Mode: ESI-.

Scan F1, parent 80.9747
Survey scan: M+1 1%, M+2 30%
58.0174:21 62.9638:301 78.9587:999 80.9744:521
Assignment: Ion formula H2O3P-; adduct and structure open. May be an in-source fragment. Retention 1.9 min. Collision energy 35.

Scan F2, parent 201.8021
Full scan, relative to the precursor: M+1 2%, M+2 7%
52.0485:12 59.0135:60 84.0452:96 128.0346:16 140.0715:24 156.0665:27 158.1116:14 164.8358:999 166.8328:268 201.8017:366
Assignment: Reads as inorganic or metal-containing ion. This scan alone may not settle the call. Estimated probability 0.78. Retention 1.9 min. Collision energy 35.

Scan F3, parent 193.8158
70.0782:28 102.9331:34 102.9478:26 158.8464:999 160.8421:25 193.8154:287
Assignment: Reads as inorganic or metal-containing ion. This scan alone may not settle the call. Estimated probability 0.78. Retention 1.9 min. Collision energy 35.

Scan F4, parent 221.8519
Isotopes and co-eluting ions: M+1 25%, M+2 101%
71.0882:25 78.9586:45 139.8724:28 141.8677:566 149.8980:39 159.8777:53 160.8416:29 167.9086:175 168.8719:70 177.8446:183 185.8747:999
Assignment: Reads as inorganic or metal-containing ion. Estimated probability 0.80. Retention 1.9 min. Collision energy 35.

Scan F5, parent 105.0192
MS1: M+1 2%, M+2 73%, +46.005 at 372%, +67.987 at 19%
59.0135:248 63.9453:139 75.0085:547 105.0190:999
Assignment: Best ion formula, uncertain: C3H5O4-. Estimated probability 0.89. Retention 1.9 min. Collision energy 35.
Peaks:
59.0135: C2H3O2-
75.0085: C2H3O3-
105.0190: C3H5O4- precursor

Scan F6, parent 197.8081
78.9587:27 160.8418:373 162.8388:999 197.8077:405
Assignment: Reads as inorganic or metal-containing ion. This scan alone may not settle the call. Estimated probability 0.78. Retention 1.9 min. Collision energy 35.

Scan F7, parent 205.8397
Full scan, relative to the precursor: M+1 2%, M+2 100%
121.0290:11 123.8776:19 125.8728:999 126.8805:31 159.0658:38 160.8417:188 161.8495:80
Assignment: Reads as inorganic or metal-containing ion. Estimated probability 0.80. Retention 1.9 min. Collision energy 35.

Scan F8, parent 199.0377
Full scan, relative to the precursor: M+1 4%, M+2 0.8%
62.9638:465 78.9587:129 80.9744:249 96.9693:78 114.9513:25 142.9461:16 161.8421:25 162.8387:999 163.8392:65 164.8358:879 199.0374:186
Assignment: Ion C5H12O6P-, likely [M-H]- of C5H13O6P; structure open. Some main peaks are unassigned, so the spectrum may be mixed. Retention 2.0 min. Collision energy 35.

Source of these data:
Species: Homo sapiens
Instrument: Thermo Fusion Tribrid Orbitrap
Preparation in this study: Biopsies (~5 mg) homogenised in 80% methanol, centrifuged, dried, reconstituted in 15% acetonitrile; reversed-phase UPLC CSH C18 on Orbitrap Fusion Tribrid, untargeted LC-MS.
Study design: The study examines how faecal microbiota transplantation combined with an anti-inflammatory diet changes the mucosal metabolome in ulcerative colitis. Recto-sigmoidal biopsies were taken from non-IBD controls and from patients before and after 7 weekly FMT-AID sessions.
Material: colon biopsy
Clinical group: ulcerative colitis
Treatment: before FMT-AID
Sample metadata: chromatography: Reversed phase; ACQUITY UPLC CSH C18 (100 x 1 mm, 1.7 um)
Data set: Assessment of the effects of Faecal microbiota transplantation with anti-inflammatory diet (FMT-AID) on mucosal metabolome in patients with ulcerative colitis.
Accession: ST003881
